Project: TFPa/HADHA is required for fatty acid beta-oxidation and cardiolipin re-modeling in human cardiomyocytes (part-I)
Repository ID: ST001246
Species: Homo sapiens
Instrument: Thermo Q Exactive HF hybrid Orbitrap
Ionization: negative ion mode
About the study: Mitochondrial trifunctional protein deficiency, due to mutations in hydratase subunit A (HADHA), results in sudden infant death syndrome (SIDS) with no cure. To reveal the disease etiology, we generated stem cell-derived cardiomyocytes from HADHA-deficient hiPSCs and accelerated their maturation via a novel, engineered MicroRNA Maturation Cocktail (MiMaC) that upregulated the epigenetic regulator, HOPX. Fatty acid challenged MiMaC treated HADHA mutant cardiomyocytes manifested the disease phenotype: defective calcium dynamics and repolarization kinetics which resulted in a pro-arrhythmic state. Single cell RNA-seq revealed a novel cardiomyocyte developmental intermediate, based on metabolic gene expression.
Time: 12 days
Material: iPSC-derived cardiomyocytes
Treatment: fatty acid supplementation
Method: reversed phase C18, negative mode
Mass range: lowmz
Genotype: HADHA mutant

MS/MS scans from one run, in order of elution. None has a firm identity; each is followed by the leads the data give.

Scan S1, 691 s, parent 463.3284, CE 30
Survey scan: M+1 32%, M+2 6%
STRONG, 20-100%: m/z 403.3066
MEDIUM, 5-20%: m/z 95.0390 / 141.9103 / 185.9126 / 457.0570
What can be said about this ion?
Best ion formula, uncertain: C24H47O8-.
Peaks: 403.3066 C22H43O6- (loss of C2H4O2)
Candidates for C22H44O6 [M+CH3COO]-, with the chance of each: 22% 2-hexadecoxy-6-(hydroxymethyl)oxane-3,4,5-triol, CCCCCCCCCCCCCCCCOC1OC(CO)C(O)C(O)C1O; 78% none of these

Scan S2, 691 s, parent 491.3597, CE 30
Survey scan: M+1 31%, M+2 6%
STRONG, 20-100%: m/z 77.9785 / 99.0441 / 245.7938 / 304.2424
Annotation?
Best ion formula, uncertain: C26H51O8-. A better scan would help confirm this. Some main peaks are unassigned, so the spectrum may be mixed.

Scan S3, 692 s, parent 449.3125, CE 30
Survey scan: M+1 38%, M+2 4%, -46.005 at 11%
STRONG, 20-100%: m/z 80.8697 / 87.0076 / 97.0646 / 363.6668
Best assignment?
Best ion formula, uncertain: C23H45O8-. A better scan would help confirm this.

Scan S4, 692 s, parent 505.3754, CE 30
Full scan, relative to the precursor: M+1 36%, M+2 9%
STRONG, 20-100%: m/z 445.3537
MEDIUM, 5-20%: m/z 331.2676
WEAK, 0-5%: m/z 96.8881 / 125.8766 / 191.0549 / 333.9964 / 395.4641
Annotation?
Best ion formula, uncertain: C27H53O8-. A better scan would help confirm this.
Peaks: 445.3537 C25H49O6- (loss of C2H4O2)

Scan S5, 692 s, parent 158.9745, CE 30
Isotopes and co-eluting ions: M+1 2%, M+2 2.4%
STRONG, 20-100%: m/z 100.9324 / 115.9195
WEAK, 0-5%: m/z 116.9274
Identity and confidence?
Reads as inorganic or metal-containing ion.

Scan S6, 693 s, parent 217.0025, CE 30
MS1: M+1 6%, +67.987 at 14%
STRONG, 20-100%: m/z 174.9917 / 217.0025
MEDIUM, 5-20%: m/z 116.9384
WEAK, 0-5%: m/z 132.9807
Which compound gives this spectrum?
Reads as inorganic or metal-containing ion. A better scan would help confirm this.

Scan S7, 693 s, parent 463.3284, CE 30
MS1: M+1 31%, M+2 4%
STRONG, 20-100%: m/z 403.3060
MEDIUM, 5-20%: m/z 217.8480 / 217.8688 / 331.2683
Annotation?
Composition C24H47O8-; not identified further. A better scan would help confirm this.
Peaks: 403.3060 C22H43O6- (loss of C2H4O2)
Candidates for C22H44O6 [M+CH3COO]-, with the chance of each: 18% 2-hexadecoxy-6-(hydroxymethyl)oxane-3,4,5-triol, CCCCCCCCCCCCCCCCOC1OC(CO)C(O)C(O)C1O; 82% none of these

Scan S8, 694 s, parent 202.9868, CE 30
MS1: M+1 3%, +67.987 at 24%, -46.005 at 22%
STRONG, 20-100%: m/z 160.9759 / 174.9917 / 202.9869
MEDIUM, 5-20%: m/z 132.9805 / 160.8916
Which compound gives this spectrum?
Losses from the precursor: CO to 174.9917, C2H2O to 160.9759. Tentative formulas, best first: C5H4N2O5P-, score 0.68. If C5H4N2O5P-: assigned ions: 174.9917 C4H4N2O4P-, 160.9759 C3H2N2O4P-, 132.9805 C2H2N2O3P-.

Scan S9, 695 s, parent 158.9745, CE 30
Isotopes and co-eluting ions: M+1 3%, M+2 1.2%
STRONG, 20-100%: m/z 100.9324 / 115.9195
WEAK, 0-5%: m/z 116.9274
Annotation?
Reads as inorganic or metal-containing ion.

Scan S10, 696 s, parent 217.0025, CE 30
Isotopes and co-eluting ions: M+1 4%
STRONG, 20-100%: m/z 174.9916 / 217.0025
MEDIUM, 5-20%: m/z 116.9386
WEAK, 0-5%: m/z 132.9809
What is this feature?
Reads as inorganic or metal-containing ion. A better scan would help confirm this.

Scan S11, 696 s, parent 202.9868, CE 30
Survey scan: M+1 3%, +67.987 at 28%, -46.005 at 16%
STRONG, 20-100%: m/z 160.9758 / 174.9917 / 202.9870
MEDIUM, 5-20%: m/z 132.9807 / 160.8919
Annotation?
Losses from the precursor: CO to 174.9917, C2H2O to 160.9758. Tentative formulas, best first: C5H4N2O5P-, score 0.63. If C5H4N2O5P-: main product ions: 174.9917 C4H4N2O4P-, 160.9758 C3H2N2O4P-, 132.9807 C2H2N2O3P-.

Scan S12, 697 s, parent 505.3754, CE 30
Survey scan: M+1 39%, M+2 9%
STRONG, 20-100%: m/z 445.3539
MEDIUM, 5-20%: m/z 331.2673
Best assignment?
Best ion formula, uncertain: C27H53O8-. A better scan would help confirm this.
Peaks: 445.3539 C25H49O6- (loss of C2H4O2)

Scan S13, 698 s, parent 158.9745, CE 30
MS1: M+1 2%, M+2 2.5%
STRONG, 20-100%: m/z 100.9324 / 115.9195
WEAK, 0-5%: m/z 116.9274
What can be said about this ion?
Reads as inorganic or metal-containing ion.

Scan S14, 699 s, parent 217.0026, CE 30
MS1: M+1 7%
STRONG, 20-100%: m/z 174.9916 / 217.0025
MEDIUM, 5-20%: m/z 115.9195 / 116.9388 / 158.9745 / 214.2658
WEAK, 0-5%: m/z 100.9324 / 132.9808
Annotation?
Reads as inorganic or metal-containing ion. A better scan would help confirm this.

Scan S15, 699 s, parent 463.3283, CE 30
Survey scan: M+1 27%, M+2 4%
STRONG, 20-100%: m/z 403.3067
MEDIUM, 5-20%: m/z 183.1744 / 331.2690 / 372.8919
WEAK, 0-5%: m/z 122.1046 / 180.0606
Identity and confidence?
Best ion formula, uncertain: C24H47O8-.
Peaks: 403.3067 C22H43O6- (loss of C2H4O2)
Candidates for C22H44O6 [M+CH3COO]-, with the chance of each: 16% 2-hexadecoxy-6-(hydroxymethyl)oxane-3,4,5-triol, CCCCCCCCCCCCCCCCOC1OC(CO)C(O)C(O)C1O; 84% none of these

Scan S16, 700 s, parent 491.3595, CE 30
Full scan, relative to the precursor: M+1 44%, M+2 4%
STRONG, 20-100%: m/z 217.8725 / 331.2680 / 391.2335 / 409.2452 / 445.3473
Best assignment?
Best ion formula, uncertain: C26H51O8-. A better scan would help confirm this.

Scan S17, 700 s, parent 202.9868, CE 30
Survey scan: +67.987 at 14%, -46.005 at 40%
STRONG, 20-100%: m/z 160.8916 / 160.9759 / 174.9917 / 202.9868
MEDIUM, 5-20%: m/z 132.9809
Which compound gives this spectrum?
Losses from the precursor: CO to 174.9917, C2H2O to 160.9759. Tentative formulas, best first: C6H4ClN2O4-, score 0.43.

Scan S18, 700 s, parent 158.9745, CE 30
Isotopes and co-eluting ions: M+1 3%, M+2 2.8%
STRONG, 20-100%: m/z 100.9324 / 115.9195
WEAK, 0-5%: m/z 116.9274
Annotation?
Reads as inorganic or metal-containing ion.

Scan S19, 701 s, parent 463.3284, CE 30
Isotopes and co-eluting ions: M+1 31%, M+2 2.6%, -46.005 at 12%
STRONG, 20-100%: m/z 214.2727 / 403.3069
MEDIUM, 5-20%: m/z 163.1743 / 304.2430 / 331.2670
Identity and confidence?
Best ion formula, uncertain: C24H47O8-.
Peaks: 403.3069 C22H43O6- (loss of C2H4O2)

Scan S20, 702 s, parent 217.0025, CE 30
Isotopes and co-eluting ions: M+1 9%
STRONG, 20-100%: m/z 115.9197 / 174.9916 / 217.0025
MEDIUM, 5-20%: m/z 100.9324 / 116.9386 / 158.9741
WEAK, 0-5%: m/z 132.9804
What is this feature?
Reads as inorganic or metal-containing ion.

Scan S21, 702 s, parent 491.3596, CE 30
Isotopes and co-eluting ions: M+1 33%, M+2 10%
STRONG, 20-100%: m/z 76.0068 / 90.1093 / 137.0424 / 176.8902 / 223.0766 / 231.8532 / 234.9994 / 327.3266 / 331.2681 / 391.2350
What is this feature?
Best ion formula, uncertain: C26H51O8-. A better scan would help confirm this. Some main peaks are unassigned, so the spectrum may be mixed.

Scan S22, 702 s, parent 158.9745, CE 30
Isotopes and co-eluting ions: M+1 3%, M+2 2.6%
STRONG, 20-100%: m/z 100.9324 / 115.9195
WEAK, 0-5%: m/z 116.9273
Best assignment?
Reads as inorganic or metal-containing ion.

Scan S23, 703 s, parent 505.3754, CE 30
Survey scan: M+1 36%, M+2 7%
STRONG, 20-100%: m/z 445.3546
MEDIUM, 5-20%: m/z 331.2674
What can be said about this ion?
Composition C27H53O8-; not identified further. A better scan would help confirm this.
Peaks: 445.3546 C25H49O6- (loss of C2H4O2)

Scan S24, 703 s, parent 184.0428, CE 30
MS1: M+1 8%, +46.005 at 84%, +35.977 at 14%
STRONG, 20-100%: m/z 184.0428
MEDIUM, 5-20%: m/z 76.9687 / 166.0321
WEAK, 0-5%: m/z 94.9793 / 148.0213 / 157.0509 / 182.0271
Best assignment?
Losses from the precursor: H2O to 166.0321.

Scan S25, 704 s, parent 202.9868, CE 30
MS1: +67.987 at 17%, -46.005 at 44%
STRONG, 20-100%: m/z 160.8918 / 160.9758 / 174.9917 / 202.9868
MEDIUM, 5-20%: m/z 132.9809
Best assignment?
Losses from the precursor: CO to 174.9917, C2H2O to 160.9758. Tentative formulas, best first: C6H4ClN2O4-, score 0.62. If C6H4ClN2O4-: fragment formulas: 174.9917 C5H4ClN2O3-, 160.9758 C4H2ClN2O3-, 132.9809 C3H2ClN2O2-.
